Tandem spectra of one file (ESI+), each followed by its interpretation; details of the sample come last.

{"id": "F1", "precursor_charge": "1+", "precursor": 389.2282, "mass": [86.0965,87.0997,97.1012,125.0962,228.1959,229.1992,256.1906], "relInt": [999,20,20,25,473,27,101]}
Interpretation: Ranked ion formulas (unconfirmed): C18H33N2O7+ (89% of fragment height). Top candidate: [M+H]+ of C18H32N2O7. Under C18H33N2O7+: fragments: 256.1906 C14H26NO3+, 228.1959 C13H26NO2+, 86.0965 C5H12N+. Eluted at 2.9 min.

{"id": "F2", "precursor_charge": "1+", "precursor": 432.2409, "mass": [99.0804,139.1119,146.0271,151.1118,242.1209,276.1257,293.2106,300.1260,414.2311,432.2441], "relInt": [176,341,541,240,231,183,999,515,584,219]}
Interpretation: Neutral losses: H2O to 414.2311. Fragment formulas: 414.2311 C21H36NO5S+, 300.1260 C14H22NO4S+, 293.2106 C18H29O3+, 146.0271 C5H8NO2S+. Likely formula C21H37NO6S ([M+H]+, ion C21H38NO6S+). Estimated probability 0.90. Eluted at 2.9 min.

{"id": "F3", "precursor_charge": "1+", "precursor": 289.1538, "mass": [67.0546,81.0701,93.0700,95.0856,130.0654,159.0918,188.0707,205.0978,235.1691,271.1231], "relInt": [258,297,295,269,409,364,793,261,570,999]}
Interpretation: Ion formula probably C16H21N2O3+. This ion alone may not settle the call. Estimated probability 0.81. Eluted at 2.9 min.

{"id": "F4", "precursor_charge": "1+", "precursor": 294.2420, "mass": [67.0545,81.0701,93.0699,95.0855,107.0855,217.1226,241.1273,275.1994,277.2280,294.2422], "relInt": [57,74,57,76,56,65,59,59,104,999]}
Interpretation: Peaks explained: 107.0855 C8H11+, 95.0855 C7H11+, 93.0699 C7H9+, 81.0701 C6H9+, 67.0545 C5H7+. Ion formula C18H32NO2+; adduct and structure open. Estimated probability 0.99. Eluted at 3.0 min.

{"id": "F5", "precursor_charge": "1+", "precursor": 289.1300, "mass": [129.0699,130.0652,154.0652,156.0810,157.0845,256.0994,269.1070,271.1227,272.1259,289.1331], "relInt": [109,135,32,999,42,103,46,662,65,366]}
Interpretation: By mass alone: 156.0810 C11H10N+, 130.0652 C9H8N+, 129.0699 C10H9+. Eluted at 3.1 min.

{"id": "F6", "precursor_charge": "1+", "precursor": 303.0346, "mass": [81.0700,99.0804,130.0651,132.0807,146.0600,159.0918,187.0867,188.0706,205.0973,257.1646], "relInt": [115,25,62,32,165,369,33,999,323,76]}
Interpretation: By mass alone: 81.0700 C6H9+. Eluted at 3.1 min.

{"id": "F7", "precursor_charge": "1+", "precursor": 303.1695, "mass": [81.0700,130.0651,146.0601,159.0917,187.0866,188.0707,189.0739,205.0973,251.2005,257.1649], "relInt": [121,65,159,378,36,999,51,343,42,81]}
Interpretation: Main product ions: 257.1649 C16H21N2O+, 205.0973 C11H13N2O2+, 188.0707 C11H10NO2+, 159.0917 C10H11N2+, 146.0601 C9H8NO+, 81.0700 C6H9+. Likely formula C17H22N2O3 ([M+H]+, ion C17H23N2O3+). Class: Carboxylic acids and derivatives. Estimated probability 0.97. Eluted at 3.1 min.
Ranked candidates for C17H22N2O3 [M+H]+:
- 0.09 2-(hexanoylamino)-3-(1H-indol-3-yl)propanoic acid, CCCCCC(=O)NC(Cc1c[nH]c2ccccc12)C(=O)O (in silico)
- 0.08 3-(1H-indol-3-yl)-2-(3-methylpentanoylamino)propanoic acid, CCC(C)CC(=O)NC(Cc1c[nH]c2ccccc12)C(=O)O
- 0.07 CC(C)C(C)C(=O)NC(Cc1c[nH]c2ccccc12)C(=O)O
- 0.76 none of these

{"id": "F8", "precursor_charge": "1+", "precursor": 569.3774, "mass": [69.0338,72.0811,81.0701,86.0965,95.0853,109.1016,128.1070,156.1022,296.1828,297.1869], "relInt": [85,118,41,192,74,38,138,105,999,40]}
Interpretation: By mass alone: 156.1022 C8H14NO2+, 86.0965 C5H12N+, 72.0811 C4H10N+. Eluted at 3.2 min.

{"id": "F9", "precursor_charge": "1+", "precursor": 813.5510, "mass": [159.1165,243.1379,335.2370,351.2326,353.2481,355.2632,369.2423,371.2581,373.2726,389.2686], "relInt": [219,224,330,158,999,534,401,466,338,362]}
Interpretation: Peaks explained: 389.2686 C24H37O4+, 373.2726 C24H37O3+, 371.2581 C24H35O3+, 369.2423 C24H33O3+, 355.2632 C24H35O2+, 353.2481 C24H33O2+. Ion formula probably C48H77O10+. Estimated probability 0.79. Eluted at 3.2 min.

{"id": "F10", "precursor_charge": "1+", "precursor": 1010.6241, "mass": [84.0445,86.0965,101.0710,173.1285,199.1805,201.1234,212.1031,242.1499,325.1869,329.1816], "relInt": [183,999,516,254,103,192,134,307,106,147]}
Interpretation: By mass alone: 101.0710 C4H9N2O+, 86.0965 C5H12N+, 84.0445 C4H6NO+. Eluted at 3.3 min.

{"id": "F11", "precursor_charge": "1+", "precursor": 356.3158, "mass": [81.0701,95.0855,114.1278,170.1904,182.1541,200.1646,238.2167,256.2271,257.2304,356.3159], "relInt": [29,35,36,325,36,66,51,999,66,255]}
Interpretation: Peaks explained: 256.2271 C15H30NO2+, 170.1904 C11H24N+. Ion formula probably C21H42NO3+. Estimated probability 0.80. Eluted at 3.3 min.

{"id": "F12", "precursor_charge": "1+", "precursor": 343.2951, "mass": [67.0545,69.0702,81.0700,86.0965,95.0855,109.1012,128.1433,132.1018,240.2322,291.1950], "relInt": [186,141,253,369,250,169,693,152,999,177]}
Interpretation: Peaks explained: 240.2322 C15H30NO+, 128.1433 C8H18N+, 86.0965 C5H12N+. Ion formula probably C19H39N2O3+. Estimated probability 0.84. Eluted at 3.4 min.

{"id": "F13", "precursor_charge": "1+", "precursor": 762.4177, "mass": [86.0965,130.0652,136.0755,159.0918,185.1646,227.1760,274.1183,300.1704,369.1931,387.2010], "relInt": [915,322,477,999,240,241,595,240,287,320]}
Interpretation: By mass alone: 159.0918 C10H11N2+, 130.0652 C9H8N+, 86.0965 C5H12N+. Eluted at 3.5 min.

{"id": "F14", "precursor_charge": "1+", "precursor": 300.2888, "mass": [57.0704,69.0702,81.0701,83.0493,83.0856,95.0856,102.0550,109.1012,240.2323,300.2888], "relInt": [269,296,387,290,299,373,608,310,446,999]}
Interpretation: Fragments: 240.2323 C15H30NO+, 102.0550 C4H8NO2+, 81.0701 C6H9+. Ion formula probably C18H38NO2+. Estimated probability 0.84. Eluted at 3.5 min.

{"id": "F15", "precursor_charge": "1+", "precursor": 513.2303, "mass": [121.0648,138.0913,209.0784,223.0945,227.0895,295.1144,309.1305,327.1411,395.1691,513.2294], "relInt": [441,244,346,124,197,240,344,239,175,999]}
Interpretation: No annotation. Eluted at 3.6 min.

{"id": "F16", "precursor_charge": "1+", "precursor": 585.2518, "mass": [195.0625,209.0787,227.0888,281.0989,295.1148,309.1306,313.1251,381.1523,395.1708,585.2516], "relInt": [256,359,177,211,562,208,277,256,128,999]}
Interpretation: Unknown. Eluted at 3.6 min.

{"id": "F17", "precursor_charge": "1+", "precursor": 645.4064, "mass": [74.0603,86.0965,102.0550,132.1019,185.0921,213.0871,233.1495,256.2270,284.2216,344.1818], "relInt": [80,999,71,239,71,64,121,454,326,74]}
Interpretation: By mass alone: 102.0550 C4H8NO2+, 86.0965 C5H12N+, 74.0603 C3H8NO+. Eluted at 3.6 min.

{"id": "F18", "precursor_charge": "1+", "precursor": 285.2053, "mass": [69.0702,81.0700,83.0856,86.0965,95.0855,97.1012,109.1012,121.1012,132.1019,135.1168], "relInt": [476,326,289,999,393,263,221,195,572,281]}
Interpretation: By mass alone: 95.0855 C7H11+, 86.0965 C5H12N+, 69.0702 C5H9+. Eluted at 3.7 min.

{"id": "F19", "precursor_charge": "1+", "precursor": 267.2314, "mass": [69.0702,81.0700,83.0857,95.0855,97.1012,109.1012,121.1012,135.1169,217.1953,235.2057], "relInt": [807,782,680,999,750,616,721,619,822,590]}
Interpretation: Neutral losses: CH4O to 235.2057. Assigned ions: 217.1953 C16H25+, 95.0855 C7H11+, 69.0702 C5H9+. Ion formula C17H31O2+; adduct and structure open. Estimated probability 1.00. Eluted at 3.7 min.

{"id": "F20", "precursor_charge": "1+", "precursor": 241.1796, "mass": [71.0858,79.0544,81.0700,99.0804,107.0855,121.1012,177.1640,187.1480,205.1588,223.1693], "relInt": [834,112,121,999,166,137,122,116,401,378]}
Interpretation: Neutral losses: H2O to 223.1693, 2 H2O to 205.1588, 3 H2O to 187.1480, CH2O2 + H2O to 177.1640. Fragment formulas: 223.1693 C14H23O2+, 205.1588 C14H21O+, 99.0804 C6H11O+, 71.0858 C5H11+. A weak lead: FA 14:2;O, C14H24O3, [M+H]+. Estimated probability 0.58. Eluted at 3.8 min.

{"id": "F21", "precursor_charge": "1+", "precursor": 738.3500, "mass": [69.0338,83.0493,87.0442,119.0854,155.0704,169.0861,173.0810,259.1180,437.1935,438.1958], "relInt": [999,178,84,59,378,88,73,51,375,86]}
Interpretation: Fragment formulas: 155.0704 C8H11O3+, 69.0338 C4H5O+. Likely formula C33H52O17 ([M+NH4]+, ion C33H56NO17+). Class: Carboxylic acids and derivatives. Estimated probability 0.75. Eluted at 3.9 min.
Ranked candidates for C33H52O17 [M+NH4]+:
- 0.20 COC(=O)CC(C)OC(=O)CC(C)OC(=O)CC(C)OC(=O)CC(C)OC(=O)CC(C)OC(=O)CC(C)OC(=O)CC(C)OC(=O)CC(C)O (in silico)
- 0.80 none of these

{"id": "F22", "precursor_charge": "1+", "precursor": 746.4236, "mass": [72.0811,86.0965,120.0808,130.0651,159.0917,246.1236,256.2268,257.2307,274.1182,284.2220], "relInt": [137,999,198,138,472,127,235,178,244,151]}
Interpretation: By mass alone: 159.0917 C10H11N2+, 120.0808 C8H10N+, 86.0965 C5H12N+. Eluted at 3.9 min.

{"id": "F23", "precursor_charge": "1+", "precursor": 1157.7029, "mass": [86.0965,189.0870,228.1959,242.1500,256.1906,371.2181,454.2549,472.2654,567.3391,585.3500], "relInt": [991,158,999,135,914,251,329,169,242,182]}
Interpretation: By mass alone: 86.0965 C5H12N+. Eluted at 4.0 min.

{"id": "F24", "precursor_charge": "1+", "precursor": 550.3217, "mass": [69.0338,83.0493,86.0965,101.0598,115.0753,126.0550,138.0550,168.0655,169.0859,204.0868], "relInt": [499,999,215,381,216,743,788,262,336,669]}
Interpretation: Fragments: 204.0868 C8H14NO5+, 138.0550 C7H8NO2+, 126.0550 C6H8NO2+, 83.0493 C5H7O+. Ion formula probably C26H48NO11+. Estimated probability 0.70. Eluted at 4.0 min.

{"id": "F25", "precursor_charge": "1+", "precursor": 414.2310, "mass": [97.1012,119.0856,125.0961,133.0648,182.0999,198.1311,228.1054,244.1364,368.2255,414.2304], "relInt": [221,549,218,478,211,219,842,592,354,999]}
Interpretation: Neutral losses: CH2O2 to 368.2255. Fragments: 244.1364 C12H22NO2S+, 228.1054 C11H18NO2S+, 133.0648 C9H9O+, 119.0856 C9H11+. Likely formula C21H35NO5S ([M+H]+, ion C21H36NO5S+). Estimated probability 0.81. Eluted at 4.1 min.

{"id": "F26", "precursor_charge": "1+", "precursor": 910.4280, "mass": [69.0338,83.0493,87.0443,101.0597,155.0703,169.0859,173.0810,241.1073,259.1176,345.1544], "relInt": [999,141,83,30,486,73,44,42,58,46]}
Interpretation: By mass alone: 87.0443 C4H7O2+, 69.0338 C4H5O+. Eluted at 4.2 min.

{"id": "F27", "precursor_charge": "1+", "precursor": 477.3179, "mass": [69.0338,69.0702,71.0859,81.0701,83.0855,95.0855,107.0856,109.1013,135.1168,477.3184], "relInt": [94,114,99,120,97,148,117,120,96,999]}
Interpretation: Ion formula probably C28H45O6+. This ion alone may not settle the call. Estimated probability 0.61. Eluted at 4.4 min.

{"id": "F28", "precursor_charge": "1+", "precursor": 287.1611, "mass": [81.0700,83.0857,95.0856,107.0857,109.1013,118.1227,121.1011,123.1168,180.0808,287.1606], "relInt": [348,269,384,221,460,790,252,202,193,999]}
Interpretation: Fragments: 121.1011 C9H13+, 109.1013 C8H13+, 107.0857 C8H11+, 95.0856 C7H11+, 83.0857 C6H11+, 81.0700 C6H9+. Ion formula probably C16H24NaO3+. Estimated probability 0.51. Eluted at 4.4 min.

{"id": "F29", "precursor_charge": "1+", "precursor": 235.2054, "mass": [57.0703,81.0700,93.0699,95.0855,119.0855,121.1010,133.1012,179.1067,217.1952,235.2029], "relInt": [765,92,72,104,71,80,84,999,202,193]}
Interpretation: Neutral losses: H2O to 217.1952. Main product ions: 217.1952 C16H25+, 95.0855 C7H11+, 81.0700 C6H9+, 57.0703 C4H9+. Ion formula C16H27O+; adduct and structure open. Estimated probability 0.99. Eluted at 4.4 min.

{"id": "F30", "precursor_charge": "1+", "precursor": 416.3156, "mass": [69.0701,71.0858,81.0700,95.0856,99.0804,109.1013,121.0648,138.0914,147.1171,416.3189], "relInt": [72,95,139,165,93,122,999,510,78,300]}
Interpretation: Assigned ions: 138.0914 C8H12NO+, 121.0648 C8H9O+, 95.0856 C7H11+, 81.0700 C6H9+. Likely formula C26H41NO3 ([M+H]+, ion C26H42NO3+). Class: Phenols. Estimated probability 0.76. Eluted at 4.6 min.

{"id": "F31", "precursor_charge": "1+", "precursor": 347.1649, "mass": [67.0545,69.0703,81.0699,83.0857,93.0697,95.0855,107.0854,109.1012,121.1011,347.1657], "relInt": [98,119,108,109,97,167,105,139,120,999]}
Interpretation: Likely formula C18H28O3S ([M+Na]+, ion C18H28NaO3S+). This ion alone may not settle the call. Estimated probability 0.71. Eluted at 4.6 min.

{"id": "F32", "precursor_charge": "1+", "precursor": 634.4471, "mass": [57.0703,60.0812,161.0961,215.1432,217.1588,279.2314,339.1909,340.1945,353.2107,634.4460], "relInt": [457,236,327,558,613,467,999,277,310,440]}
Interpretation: By mass alone: 60.0812 C3H10N+, 57.0703 C4H9+. Ranked ion formulas (unconfirmed): C33H65NO8P+ (97% of fragment height). Eluted at 4.6 min.

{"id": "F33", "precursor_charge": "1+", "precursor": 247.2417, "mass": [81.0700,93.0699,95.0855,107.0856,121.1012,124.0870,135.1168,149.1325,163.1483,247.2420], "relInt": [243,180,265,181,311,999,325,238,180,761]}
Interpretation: Fragment formulas: 135.1168 C10H15+, 121.1012 C9H13+, 95.0855 C7H11+. Ion formula C18H31+; adduct and structure open. Estimated probability 1.00. Eluted at 4.8 min.
Ranked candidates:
- 0.16 octadeca-7,9,12-trien-6-ol, CCCCCC=CCC=CC=CC(O)CCCCC as [M+H-H2O]+
- 0.08 octadeca-9,12,15-trien-8-ol, CCC=CCC=CCC=CC(O)CCCCCCC as [M+H-H2O]+
- 0.06 octadeca-3,6,9,12-tetraene, CCC=CCC=CCC=CCC=CCCCCC as [M+H]+
- 0.70 none of these

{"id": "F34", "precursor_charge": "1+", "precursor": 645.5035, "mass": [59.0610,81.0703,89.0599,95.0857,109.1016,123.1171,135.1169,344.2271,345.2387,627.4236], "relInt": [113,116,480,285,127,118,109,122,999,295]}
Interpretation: By mass alone: 109.1016 C8H13+, 95.0857 C7H11+, 89.0599 C4H9O2+. Ranked ion formulas (unconfirmed): C35H69N2O8+ (84% of fragment height). Eluted at 4.8 min.

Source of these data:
Source given for the study: environmental samples
Mass spectrometer: Q Exactive
Preparation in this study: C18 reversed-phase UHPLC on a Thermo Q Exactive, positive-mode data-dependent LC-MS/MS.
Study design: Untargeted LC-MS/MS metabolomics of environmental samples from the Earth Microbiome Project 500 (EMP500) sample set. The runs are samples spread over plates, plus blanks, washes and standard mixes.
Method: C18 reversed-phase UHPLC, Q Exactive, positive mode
Study: EMP 500 Metabolomics
